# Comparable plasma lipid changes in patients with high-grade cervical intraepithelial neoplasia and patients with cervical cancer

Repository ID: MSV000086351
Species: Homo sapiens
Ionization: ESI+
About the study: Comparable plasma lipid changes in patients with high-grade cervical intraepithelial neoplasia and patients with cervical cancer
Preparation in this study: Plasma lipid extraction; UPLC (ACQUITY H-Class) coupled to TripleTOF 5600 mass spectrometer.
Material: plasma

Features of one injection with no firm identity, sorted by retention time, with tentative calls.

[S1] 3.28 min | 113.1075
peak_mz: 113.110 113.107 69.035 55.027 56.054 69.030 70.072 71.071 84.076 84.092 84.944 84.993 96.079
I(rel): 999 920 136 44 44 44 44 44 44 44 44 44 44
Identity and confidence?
Tentative composition C6H13N2+.

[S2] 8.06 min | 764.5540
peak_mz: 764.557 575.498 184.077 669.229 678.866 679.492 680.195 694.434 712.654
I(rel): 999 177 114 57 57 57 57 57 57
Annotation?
Tentative composition C44H79NO7P+.

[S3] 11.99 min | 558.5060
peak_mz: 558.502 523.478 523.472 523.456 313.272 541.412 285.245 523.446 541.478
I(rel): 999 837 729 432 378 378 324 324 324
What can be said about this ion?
Tentative composition C33H68NO5+.

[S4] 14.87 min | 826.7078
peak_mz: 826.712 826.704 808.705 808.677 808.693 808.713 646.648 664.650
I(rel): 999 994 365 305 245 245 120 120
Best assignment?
Ion C49H96NO8+, likely [M+H]+ of C49H95NO8; structure open.
Peak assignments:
  826.712 = C49H96NO8+ precursor
  826.704 = C49H96NO8+ precursor
  808.705 = C49H94NO7+
  646.648 = C43H84NO2+
